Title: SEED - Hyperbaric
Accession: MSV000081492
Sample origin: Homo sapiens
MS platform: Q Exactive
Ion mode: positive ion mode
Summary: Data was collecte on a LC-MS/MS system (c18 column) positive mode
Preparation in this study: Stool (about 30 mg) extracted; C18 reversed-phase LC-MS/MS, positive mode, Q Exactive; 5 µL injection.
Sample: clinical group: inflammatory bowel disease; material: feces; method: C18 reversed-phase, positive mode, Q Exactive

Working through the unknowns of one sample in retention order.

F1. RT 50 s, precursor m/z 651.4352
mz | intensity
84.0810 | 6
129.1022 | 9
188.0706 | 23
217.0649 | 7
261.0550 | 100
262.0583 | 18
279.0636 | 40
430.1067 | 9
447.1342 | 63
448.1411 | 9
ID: Fragments with one fitting formula: 129.1022 C6H13N2O+, 84.0810 C5H10N+. No formula scored well. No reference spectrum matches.

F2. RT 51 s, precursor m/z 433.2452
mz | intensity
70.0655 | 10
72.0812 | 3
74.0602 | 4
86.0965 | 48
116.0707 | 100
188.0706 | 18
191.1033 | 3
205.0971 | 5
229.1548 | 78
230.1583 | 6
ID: Fragments with one fitting formula: 116.0707 C5H10NO2+, 86.0965 C5H12N+, 70.0655 C4H8N+. Commonly read as 86.0965 (leucine or isoleucine immonium), though other structures fit. No formula scored well. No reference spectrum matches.

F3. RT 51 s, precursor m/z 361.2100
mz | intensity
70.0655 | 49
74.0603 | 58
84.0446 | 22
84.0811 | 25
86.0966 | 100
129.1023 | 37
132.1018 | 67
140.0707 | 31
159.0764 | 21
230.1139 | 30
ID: Fragments with one fitting formula: 159.0764 C6H11N2O3+, 140.0707 C7H10NO2+, 132.1018 C6H14NO2+, 129.1023 C6H13N2O+, 86.0966 C5H12N+, 84.0811 C5H10N+, 84.0446 C4H6NO+, 74.0603 C3H8NO+, 70.0655 C4H8N+. Commonly read as 86.0966 (leucine or isoleucine immonium), 84.0811 (lysine or pipecolate immonium), 84.0446 (glutamate or glutamine fragment), though other structures fit. No formula scored well. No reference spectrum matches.

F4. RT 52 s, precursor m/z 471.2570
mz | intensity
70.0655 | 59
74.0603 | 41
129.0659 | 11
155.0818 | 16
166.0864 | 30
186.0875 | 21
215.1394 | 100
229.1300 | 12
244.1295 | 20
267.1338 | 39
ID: C20H35N6O7+; most likely C20H34N6O7 as [M+H]+. No structure assigned. Class: Polypeptides. A better scan would help confirm this.
Peak assignments: 267.1338 C13H19N2O4+ | 244.1295 C10H18N3O4+ | 229.1300 C9H17N4O3+ | 215.1394 C10H19N2O3+ | 186.0875 C7H12N3O3+ | 166.0864 C9H12NO2+ | 155.0818 C7H11N2O2+ | 129.0659 C5H9N2O2+ | 74.0603 C3H8NO+ | 70.0655 C4H8N+

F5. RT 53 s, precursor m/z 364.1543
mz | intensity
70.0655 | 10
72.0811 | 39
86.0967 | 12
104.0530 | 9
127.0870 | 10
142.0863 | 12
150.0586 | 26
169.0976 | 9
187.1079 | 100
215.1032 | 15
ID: [M+H]+ of C14H25N3O6S; a weak lead is Val-Asp-Met, CSCCC(NC(=O)C(CC(=O)O)NC(=O)C(N)C(C)C)C(=O)O or something close to it.
Candidates for C14H25N3O6S [M+H]+, with the chance of each: Val-Asp-Met, CSCCC(NC(=O)C(CC(=O)O)NC(=O)C(N)C(C)C)C(=O)O, p=0.55 | other, p=0.45
Peak assignments: 215.1032 C9H15N2O4+ | 187.1079 C8H15N2O3+ | 169.0976 C8H13N2O2+ | 150.0586 C5H12NO2S+ | 142.0863 C7H12NO2+ | 127.0870 C6H11N2O+ | 104.0530 C4H10NS+ | 86.0967 C5H12N+ | 72.0811 C4H10N+ | 70.0655 C4H8N+

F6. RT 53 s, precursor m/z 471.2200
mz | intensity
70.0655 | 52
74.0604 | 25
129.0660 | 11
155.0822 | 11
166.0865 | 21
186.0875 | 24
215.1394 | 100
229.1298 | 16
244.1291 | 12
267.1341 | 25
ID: Fragments with one fitting formula: 166.0865 C9H12NO2+, 129.0660 C5H9N2O2+, 74.0604 C3H8NO+, 70.0655 C4H8N+. Commonly read as 70.0655 (proline immonium), though other structures fit. Candidate ion formulas, none certain: C19H31N6O8+, score 0.10. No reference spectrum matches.

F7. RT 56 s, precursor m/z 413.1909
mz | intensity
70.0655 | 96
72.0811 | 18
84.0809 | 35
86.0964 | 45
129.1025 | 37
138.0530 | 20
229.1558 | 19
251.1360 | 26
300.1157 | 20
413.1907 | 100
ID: Fragments with one fitting formula: 129.1025 C6H13N2O+, 86.0964 C5H12N+, 84.0809 C5H10N+, 72.0811 C4H10N+, 70.0655 C4H8N+. Commonly read as 86.0964 (leucine or isoleucine immonium), 84.0809 (lysine or pipecolate immonium), 70.0655 (proline immonium), though other structures fit. No formula scored well. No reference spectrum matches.

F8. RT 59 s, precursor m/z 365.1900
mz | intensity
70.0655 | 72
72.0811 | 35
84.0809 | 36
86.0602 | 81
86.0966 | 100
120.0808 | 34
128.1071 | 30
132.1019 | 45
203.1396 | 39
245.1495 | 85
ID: Ion formula probably C15H29N2O8+. A better scan would help confirm this.
Peak assignments: 245.1495 C11H21N2O4+ | 203.1396 C9H19N2O3+ | 132.1019 C6H14NO2+ | 128.1071 C7H14NO+ | 120.0808 C8H10N+ | 86.0966 C5H12N+ | 86.0602 C4H8NO+ | 84.0809 C5H10N+ | 72.0811 C4H10N+ | 70.0655 C4H8N+

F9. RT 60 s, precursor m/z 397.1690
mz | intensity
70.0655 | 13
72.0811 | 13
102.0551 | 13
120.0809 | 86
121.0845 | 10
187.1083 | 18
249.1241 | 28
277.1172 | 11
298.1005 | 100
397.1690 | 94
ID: C15H26N4NaO7+; most likely C15H26N4O7 as [M+Na]+. No structure assigned. Another ion of the same compound would help confirm this.
Peak assignments: 397.1690 precursor | 298.1005 C10H17N3NaO6+ (C5H9NO lost) | 249.1241 C13H17N2O3+ | 187.1083 C8H15N2O3+ | 120.0809 C8H10N+ | 102.0551 C4H8NO2+ | 72.0811 C4H10N+ | 70.0655 C4H8N+

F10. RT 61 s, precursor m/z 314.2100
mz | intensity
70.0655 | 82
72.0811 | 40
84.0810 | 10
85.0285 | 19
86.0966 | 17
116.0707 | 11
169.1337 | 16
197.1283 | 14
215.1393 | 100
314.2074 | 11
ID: Fragments with one fitting formula: 116.0707 C5H10NO2+, 86.0966 C5H12N+, 85.0285 C4H5O2+, 84.0810 C5H10N+, 72.0811 C4H10N+, 70.0655 C4H8N+. Commonly read as 86.0966 (leucine or isoleucine immonium), 70.0655 (proline immonium), though other structures fit. No formula scored well. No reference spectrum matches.

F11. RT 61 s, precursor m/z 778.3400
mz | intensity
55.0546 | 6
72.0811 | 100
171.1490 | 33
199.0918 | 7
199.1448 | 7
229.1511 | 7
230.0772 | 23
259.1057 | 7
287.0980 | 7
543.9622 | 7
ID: Fragments with one fitting formula: 171.1490 C9H19N2O+, 72.0811 C4H10N+, 55.0546 C4H7+. No formula scored well. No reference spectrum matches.

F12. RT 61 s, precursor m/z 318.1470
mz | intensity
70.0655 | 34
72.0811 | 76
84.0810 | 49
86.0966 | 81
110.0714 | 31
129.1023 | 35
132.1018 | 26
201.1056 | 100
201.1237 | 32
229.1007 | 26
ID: Fragments with one fitting formula: 132.1018 C6H14NO2+, 129.1023 C6H13N2O+, 110.0714 C5H8N3+, 86.0966 C5H12N+, 84.0810 C5H10N+, 72.0811 C4H10N+, 70.0655 C4H8N+. Commonly read as 110.0714 (histidine immonium), 86.0966 (leucine or isoleucine immonium), 84.0810 (lysine or pipecolate immonium), though other structures fit. No formula scored well. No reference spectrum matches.

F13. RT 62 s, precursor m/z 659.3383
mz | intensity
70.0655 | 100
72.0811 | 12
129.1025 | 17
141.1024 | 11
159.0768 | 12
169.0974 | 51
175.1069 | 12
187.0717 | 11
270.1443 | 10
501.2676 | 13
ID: C27H47N8O11+; most likely C27H46N8O11 as [M+H]+. No structure assigned.
Peak assignments: 270.1443 C12H20N3O4+ | 187.0717 C7H11N2O4+ | 175.1069 C7H15N2O3+ | 169.0974 C8H13N2O2+ | 159.0768 C6H11N2O3+ | 141.1024 C7H13N2O+ | 129.1025 C6H13N2O+ | 72.0811 C4H10N+ | 70.0655 C4H8N+

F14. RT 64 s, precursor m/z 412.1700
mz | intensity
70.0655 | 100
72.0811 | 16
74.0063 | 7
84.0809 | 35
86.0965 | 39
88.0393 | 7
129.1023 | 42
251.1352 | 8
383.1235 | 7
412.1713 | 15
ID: Ion formula probably C16H27N3NaO8+. Another ion of the same compound would help confirm this.
Peak assignments: 412.1713 precursor | 129.1023 C6H13N2O+ | 88.0393 C3H6NO2+ | 86.0965 C5H12N+ | 84.0809 C5H10N+ | 72.0811 C4H10N+ | 70.0655 C4H8N+

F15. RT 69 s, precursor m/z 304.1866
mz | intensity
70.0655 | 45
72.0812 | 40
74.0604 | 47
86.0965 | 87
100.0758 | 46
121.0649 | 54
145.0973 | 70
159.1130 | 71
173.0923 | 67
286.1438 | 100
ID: Ion formula probably C13H26N3O5+.
Candidates for C13H25N3O5 [M+H]+, with the chance of each: Thr-Ala-Ile, CCC(C)C(NC(=O)C(C)NC(=O)C(N)C(C)O)C(=O)O, p=0.15 | Thr-Ala-Leu, CC(C)CC(NC(=O)C(C)NC(=O)C(N)C(C)O)C(=O)O, p=0.14 | Ala-Thr-Leu, CC(C)CC(NC(=O)C(NC(=O)C(C)N)C(C)O)C(=O)O, p=0.09 | Ala-Thr-Ile, CCC(C)C(NC(=O)C(NC(=O)C(C)N)C(C)O)C(=O)O, p=0.03 | other, p=0.59
Peak assignments: 173.0923 C7H13N2O3+ | 159.1130 C7H15N2O2+ | 145.0973 C6H13N2O2+ | 121.0649 C8H9O+ | 100.0758 C5H10NO+ | 86.0965 C5H12N+ | 74.0604 C3H8NO+ | 72.0812 C4H10N+ | 70.0655 C4H8N+
